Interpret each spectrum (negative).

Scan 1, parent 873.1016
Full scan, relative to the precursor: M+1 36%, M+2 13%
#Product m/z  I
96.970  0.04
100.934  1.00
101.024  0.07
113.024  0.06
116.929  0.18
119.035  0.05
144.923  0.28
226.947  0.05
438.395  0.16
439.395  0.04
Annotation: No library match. No confident formula. Small ions: 119.035 C4H7O4-, 113.024 C5H5O3-, 101.024 C4H5O3-. RT 6.2 min. CE 30.

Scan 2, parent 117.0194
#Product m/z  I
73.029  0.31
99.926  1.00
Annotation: Ion formula C4H5O4-; adduct and structure open. The spectrum may be mixed. RT 6.2 min. CE 30.

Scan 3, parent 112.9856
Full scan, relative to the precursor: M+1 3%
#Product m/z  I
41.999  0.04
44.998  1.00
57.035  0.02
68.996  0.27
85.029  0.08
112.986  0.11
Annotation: Ion formula C2F3O2-; adduct and structure open. Much of the strong signal is not assigned to this ion. RT 6.2 min. CE 30.

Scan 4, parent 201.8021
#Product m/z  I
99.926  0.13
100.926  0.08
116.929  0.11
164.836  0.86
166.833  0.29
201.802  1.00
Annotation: Likely inorganic or metal-containing ion. Confidence 0.80. RT 6.2 min. CE 30.

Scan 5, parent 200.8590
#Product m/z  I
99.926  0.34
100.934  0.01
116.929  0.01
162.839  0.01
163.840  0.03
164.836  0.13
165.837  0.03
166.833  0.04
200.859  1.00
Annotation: Likely inorganic or metal-containing ion. Confidence 0.80. RT 6.2 min. CE 30.

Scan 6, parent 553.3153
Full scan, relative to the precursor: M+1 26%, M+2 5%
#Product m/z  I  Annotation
87.045  0.18  C4H7O2-
152.996  0.04
255.233  1.00  C16H31O2-
553.311  0.03  C26H50O10P- (precursor)
Annotation: Ion formula probably C26H50O10P-. RT 6.2 min. CE 30.

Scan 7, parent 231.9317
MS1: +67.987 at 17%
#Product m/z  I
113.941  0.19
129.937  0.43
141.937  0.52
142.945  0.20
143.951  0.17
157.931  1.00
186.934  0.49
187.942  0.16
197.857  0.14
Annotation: Likely inorganic or metal-containing ion. Confidence 0.80. RT 6.2 min. CE 30.

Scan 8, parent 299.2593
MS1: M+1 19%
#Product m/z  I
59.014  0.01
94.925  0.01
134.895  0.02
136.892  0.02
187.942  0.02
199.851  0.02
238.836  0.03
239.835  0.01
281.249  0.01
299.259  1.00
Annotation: Ion formula probably C18H35O3-. RT 6.2 min. CE 30.

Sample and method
Organism: Lacticaseibacillus casei
Instrument: Thermo Orbitrap Exploris 120
Preparation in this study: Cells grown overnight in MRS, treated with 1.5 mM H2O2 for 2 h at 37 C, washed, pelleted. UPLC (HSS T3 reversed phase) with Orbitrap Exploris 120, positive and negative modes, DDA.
Sample: method: negative ion mode, reversed phase; time: 2 hours; medium: MRS; dose: 1.5 mM; genotype: evolved strain; treatment: hydrogen peroxide oxidative stress; material: bacterial cells
Title: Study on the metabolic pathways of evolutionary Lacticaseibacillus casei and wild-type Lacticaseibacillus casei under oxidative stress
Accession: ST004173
